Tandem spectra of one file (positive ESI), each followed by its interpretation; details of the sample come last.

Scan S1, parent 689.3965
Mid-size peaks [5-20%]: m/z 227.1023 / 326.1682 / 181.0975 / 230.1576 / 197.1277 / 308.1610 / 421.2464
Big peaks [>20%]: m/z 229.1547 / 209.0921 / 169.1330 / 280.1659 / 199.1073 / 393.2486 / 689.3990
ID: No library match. No formula scored well. Small ions: 169.1330 C9H17N2O+. Elutes at 4.6 min.

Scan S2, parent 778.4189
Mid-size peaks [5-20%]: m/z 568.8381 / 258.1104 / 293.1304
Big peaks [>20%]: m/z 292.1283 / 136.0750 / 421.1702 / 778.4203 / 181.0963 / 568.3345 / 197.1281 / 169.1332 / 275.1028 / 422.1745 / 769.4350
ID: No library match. No formula scored well. Small ions: 169.1332 C9H17N2O+, 136.0750 C8H10NO+. Elutes at 4.3 min.

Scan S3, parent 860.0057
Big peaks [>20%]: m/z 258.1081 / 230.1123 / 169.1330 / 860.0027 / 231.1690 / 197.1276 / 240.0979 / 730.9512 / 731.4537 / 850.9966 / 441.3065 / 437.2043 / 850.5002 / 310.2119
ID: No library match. No formula scored well. Small ions: 169.1330 C9H17N2O+. Elutes at 4.9 min.

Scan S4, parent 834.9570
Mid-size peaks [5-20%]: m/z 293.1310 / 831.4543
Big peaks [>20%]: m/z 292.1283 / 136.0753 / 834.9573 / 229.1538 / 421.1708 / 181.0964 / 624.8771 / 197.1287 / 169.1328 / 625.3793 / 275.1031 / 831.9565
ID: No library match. No formula scored well. Small ions: 169.1328 C9H17N2O+, 136.0753 C8H10NO+. Elutes at 4.6 min.

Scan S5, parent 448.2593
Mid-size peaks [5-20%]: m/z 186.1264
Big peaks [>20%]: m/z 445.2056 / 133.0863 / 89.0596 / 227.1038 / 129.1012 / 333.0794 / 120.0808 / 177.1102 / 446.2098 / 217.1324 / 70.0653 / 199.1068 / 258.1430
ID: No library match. No formula scored well. Small ions: 120.0808 C8H10N+, 89.0596 C4H9O2+, 70.0653 C4H8N+. Elutes at 4.3 min.

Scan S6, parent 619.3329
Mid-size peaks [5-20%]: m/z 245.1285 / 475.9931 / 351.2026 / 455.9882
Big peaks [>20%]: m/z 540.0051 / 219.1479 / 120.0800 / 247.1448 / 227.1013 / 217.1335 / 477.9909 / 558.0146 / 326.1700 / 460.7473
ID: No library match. No formula scored well. Small ions: 120.0800 C8H10N+. Elutes at 4.5 min.

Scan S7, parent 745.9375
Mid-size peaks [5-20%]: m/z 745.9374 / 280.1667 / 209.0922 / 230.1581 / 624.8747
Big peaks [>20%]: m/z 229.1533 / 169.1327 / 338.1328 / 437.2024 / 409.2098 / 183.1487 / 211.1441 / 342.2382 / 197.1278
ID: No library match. No formula scored well. Elutes at 4.8 min.

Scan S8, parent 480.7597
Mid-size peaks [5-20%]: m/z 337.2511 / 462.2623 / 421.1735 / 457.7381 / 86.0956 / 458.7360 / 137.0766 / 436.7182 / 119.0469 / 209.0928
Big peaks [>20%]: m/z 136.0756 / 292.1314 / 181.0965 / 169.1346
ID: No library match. No formula scored well. Small ions: 136.0756 C8H10NO+, 86.0956 C5H12N+. Elutes at 4.9 min.

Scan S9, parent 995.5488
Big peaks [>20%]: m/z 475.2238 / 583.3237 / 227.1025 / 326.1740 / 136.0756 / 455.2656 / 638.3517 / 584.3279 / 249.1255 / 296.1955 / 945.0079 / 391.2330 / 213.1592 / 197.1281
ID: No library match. No formula scored well. Small ions: 136.0756 C8H10NO+. Elutes at 5.3 min.

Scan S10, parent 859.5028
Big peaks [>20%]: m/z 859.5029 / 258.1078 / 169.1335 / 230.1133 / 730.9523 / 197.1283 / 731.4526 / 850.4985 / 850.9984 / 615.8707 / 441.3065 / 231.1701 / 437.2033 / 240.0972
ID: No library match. No formula scored well. Small ions: 169.1335 C9H17N2O+. Elutes at 4.8 min.

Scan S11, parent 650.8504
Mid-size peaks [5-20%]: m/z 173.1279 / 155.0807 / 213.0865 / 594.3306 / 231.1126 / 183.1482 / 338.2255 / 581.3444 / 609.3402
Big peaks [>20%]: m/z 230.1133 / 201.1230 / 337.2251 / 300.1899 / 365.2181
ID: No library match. No formula scored well. Small ions: 173.1279 C8H17N2O2+, 155.0807 C7H11N2O2+. Elutes at 4.6 min.

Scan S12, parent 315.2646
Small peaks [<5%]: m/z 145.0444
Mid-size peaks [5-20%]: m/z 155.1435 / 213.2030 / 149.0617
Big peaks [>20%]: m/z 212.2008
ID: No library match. Formula candidates: C17H35N2O3+ 0.22. Elutes at 5.0 min.

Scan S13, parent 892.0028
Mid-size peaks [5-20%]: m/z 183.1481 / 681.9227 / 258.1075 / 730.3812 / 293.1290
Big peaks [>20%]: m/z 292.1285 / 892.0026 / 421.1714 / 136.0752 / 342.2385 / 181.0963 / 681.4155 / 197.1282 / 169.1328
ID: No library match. No formula scored well. Small ions: 169.1328 C9H17N2O+, 136.0752 C8H10NO+. Elutes at 4.8 min.

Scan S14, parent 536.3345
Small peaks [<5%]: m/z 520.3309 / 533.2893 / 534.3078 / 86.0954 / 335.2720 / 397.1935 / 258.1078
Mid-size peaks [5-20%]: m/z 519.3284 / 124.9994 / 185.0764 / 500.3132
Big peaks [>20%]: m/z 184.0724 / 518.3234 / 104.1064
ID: Likely formula C26H50NO8P ([M+H]+, ion C26H51NO8P+). Likely class: Glycerophospholipids. (p = 0.81). Elutes at 5.8 min.
Assigned peaks: 518.3234: C26H49NO7P+ (loss of H2O); 500.3132: C26H47NO6P+ (loss of 2 H2O); 184.0724: C5H15NO4P+; 124.9994: C2H6O4P+; 104.1064: C5H14NO+

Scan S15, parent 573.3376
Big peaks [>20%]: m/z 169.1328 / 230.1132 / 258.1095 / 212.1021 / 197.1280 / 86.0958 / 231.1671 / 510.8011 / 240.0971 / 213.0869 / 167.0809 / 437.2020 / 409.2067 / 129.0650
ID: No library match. No formula scored well. Small ions: 169.1328 C9H17N2O+, 167.0809 C8H11N2O2+, 129.0650 C5H9N2O2+, 86.0958 C5H12N+. Elutes at 4.9 min.

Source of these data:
Source given for the study: food metagenome
MS platform: maXis
Preparation in this study: Standard ethanol extraction of liquid foods; C18 reversed-phase UHPLC on a Bruker maXis Impact, positive polarity data-dependent MS/MS.
Method: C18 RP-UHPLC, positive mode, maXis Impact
Material: Infant_formula_NFS
Extract: ethanol
Dataset: GFOP - Food - Plate8 normalLQ
Keywords: Global FoodOmics, GFOP, food, beverage, liquid, metabolome
MassIVE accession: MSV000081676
